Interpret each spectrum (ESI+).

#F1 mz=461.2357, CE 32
60.045|15 [C2H6NO+]
69.070|11 [C5H9+]
84.044|36 [C4H6NO+]
84.081|57 [C5H10N+]
86.097|100 [C5H12N+]
88.039|49 [C3H6NO2+]
98.024|11 [C4H4NO2+]
101.071|20 [C4H9N2O+]
106.050|30 [C3H8NO3+]
110.072|70 [C5H8N3+]
129.069|11 [C10H9+]
129.102|83 [C6H13N2O+]
132.077|24 [C4H10N3O2+]
133.061|56 [C4H9N2O3+]
209.056|11 [C9H9N2O4+]
221.102|12 [C9H17O6+]
226.078|18
243.109|37 [C9H15N4O4+]
244.086|16 [C16H10N3+]
342.175|15
417.231|23
455.906|10
Call: Likely formula C18H32N6O8 ([M+H]+, ion C18H33N6O8+). Likely class: Polypeptides. A better scan would help confirm this. Eluted at 164 s.

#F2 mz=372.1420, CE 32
60.081|4
70.066|1
83.061|1
84.045|1
84.081|1
86.096|16 [C5H12N+]
87.044|3
104.107|87 [C5H14NO+]
110.072|2
115.039|4 [C5H7O3+]
125.000|10 [C2H6O4P+]
129.103|2
154.049|2
171.066|2
184.073|100 [C5H15NO4P+]
189.076|3
239.150|2
336.082|1
354.129|6
372.140|39 [precursor]
Call: Likely formula C13H26NO9P ([M+H]+, ion C13H27NO9P+). Likely class: Glycerophospholipids. Eluted at 165 s.

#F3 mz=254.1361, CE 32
70.104|3
107.009|6
195.024|6
195.063|100 [C8H12NaO4+ (C3H9N lost)]
254.135|12 [precursor]
Call: Ion formula probably C11H21NNaO4+. Eluted at 227 s.

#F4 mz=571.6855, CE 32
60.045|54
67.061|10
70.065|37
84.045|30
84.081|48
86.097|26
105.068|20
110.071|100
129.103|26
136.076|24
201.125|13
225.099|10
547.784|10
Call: By mass alone: 129.103 C6H13N2O+, 110.071 C5H8N3+, 86.097 C5H12N+, 84.081 C5H10N+, 70.065 C4H8N+, 60.045 C2H6NO+. No formula scored well. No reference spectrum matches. Eluted at 232 s.

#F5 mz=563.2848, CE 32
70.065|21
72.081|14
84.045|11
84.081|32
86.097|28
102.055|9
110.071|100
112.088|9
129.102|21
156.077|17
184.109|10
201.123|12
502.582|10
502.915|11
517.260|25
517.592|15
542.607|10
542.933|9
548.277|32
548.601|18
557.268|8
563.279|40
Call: By mass alone: 129.102 C6H13N2O+, 110.071 C5H8N3+, 102.055 C4H8NO2+, 86.097 C5H12N+, 84.081 C5H10N+, 84.045 C4H6NO+, 72.081 C4H10N+, 70.065 C4H8N+. No formula scored well. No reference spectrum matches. The spectrum may be mixed. Eluted at 236 s.

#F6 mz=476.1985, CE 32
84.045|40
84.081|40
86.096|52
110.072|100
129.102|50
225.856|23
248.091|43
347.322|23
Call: By mass alone: 110.072 C5H8N3+, 86.096 C5H12N+, 84.081 C5H10N+, 84.045 C4H6NO+. No formula scored well. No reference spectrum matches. Eluted at 208 s.

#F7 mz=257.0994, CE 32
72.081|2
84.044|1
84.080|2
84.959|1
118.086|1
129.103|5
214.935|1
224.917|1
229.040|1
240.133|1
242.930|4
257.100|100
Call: By mass alone: 118.086 C5H12NO2+, 84.080 C5H10N+, 84.044 C4H6NO+, 72.081 C4H10N+. No formula scored well. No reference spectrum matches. Eluted at 230 s.

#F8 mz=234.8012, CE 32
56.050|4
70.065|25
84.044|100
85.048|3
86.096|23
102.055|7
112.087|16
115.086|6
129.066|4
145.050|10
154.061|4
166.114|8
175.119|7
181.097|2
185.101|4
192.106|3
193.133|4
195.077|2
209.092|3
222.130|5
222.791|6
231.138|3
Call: Reads as multiply charged ion. This ion alone may not settle the call. Eluted at 203 s.

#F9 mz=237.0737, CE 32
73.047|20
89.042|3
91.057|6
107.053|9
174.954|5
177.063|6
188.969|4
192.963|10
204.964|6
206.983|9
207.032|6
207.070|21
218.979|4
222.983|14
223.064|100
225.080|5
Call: Reads as siloxane background ion. The spectrum may be mixed. Eluted at 200 s.

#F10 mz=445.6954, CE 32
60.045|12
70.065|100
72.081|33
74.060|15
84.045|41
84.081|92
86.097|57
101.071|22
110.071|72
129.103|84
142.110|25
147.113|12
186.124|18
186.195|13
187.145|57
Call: By mass alone: 147.113 C6H15N2O2+, 129.103 C6H13N2O+, 110.071 C5H8N3+, 101.071 C4H9N2O+, 86.097 C5H12N+, 84.081 C5H10N+, 84.045 C4H6NO+, 74.060 C3H8NO+, 72.081 C4H10N+, 70.065 C4H8N+. No formula scored well. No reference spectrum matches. The spectrum may be mixed. Eluted at 225 s.

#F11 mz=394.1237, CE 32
72.080|4
84.081|1
86.097|10 [C5H12N+]
104.107|100 [C5H14NO+]
110.071|5
115.039|2
129.102|1
146.982|9 [C2H5NaO4P+]
176.992|1
189.076|2
211.058|7 [C8H12NaO5+]
221.018|3
291.021|3
335.050|78 [C10H17NaO9P+ (C3H9N lost)]
394.123|26 [precursor]
Call: A weak lead: LPC 5:1;O2, C13H26NO9P, [M+Na]+. Eluted at 166 s.

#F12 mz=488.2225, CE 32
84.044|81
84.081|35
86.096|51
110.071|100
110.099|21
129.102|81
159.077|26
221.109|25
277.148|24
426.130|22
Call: By mass alone: 129.102 C6H13N2O+, 110.071 C5H8N3+, 86.096 C5H12N+, 84.081 C5H10N+, 84.044 C4H6NO+. No formula scored well. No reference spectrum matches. Eluted at 200 s.

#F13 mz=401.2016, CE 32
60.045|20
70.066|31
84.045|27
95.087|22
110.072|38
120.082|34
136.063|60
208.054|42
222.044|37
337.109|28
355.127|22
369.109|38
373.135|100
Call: By mass alone: 84.045 C4H6NO+, 70.066 C4H8N+, 60.045 C2H6NO+. No formula scored well. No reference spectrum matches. Eluted at 201 s.

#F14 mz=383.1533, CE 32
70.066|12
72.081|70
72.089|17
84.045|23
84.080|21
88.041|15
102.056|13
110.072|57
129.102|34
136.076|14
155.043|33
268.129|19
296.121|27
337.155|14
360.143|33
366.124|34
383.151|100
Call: By mass alone: 110.072 C5H8N3+, 102.056 C4H8NO2+, 84.080 C5H10N+, 84.045 C4H6NO+, 72.081 C4H10N+. No formula scored well. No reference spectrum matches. Eluted at 168 s.

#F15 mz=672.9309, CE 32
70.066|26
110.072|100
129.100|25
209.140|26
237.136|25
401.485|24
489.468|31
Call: By mass alone: 110.072 C5H8N3+, 70.066 C4H8N+. No formula scored well. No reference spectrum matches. Eluted at 216 s.

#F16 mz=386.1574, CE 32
70.065|12 [C4H8N+]
84.044|5 [C4H6NO+]
84.081|6 [C5H10N+]
86.096|16 [C5H12N+]
87.084|4
104.107|80 [C5H14NO+]
110.071|15
129.101|6
139.026|4
184.073|100 [C5H15NO4P+]
386.156|40 [precursor]
Call: A weak lead: LPC 6:1;O2, C14H28NO9P, [M+H]+. Eluted at 230 s.

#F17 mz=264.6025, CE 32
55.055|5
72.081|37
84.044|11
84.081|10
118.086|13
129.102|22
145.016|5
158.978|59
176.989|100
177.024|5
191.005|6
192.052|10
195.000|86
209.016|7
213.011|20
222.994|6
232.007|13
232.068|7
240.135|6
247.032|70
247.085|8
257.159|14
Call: No formula scored well. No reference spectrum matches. The spectrum may be mixed. Eluted at 231 s.

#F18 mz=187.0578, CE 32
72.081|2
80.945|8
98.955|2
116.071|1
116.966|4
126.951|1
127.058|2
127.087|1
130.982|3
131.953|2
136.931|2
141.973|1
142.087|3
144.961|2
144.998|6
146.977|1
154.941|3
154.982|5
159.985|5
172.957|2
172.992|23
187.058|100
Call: No formula scored well. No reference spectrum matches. Eluted at 182 s.

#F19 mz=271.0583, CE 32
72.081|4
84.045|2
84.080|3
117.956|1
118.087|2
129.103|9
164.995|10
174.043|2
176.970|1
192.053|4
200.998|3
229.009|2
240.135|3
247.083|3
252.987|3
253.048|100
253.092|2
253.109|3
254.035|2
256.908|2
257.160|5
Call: Neutral losses: H2O to 253.048. By mass alone: 129.103 C6H13N2O+. No formula scored well. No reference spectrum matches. Eluted at 229 s.

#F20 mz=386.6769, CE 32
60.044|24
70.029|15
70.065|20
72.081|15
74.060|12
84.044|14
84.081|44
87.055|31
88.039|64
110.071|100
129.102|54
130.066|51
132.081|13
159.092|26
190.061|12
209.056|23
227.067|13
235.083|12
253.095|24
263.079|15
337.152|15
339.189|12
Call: By mass alone: 159.092 C10H11N2+, 132.081 C9H10N+, 130.066 C9H8N+, 129.102 C6H13N2O+, 110.071 C5H8N3+, 88.039 C3H6NO2+, 87.055 C3H7N2O+, 84.081 C5H10N+, 84.044 C4H6NO+, 74.060 C3H8NO+, 72.081 C4H10N+, 70.065 C4H8N+, 70.029 C3H4NO+, 60.044 C2H6NO+. No formula scored well. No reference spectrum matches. The spectrum may be mixed. Eluted at 217 s.

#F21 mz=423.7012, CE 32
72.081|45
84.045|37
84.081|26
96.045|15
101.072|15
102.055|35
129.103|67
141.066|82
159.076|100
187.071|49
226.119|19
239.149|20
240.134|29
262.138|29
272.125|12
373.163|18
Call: By mass alone: 159.076 C6H11N2O3+, 141.066 C6H9N2O2+, 102.055 C4H8NO2+, 96.045 C5H6NO+, 84.081 C5H10N+, 84.045 C4H6NO+, 72.081 C4H10N+. No formula scored well. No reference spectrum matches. The spectrum may be mixed. Eluted at 164 s.

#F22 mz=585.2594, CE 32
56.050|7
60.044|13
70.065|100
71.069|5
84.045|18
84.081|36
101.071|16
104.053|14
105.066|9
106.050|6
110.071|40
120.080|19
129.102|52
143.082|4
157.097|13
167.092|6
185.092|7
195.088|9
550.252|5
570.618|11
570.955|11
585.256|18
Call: By mass alone: 157.097 C7H13N2O2+, 129.102 C6H13N2O+, 120.080 C8H10N+, 110.071 C5H8N3+, 106.050 C3H8NO3+, 105.066 C3H9N2O2+, 101.071 C4H9N2O+, 84.081 C5H10N+, 84.045 C4H6NO+, 70.065 C4H8N+, 60.044 C2H6NO+, 56.050 C3H6N+. Candidate ion formulas, none certain: C26H41N4O9S+ 0.17. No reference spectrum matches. The spectrum may be mixed. Eluted at 240 s.

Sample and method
MS platform: Thermo Q Exactive HF-X Orbitrap
Study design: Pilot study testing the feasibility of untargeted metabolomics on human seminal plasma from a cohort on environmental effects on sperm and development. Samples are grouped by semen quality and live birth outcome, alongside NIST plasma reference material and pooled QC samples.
Run type: pooled QC
Run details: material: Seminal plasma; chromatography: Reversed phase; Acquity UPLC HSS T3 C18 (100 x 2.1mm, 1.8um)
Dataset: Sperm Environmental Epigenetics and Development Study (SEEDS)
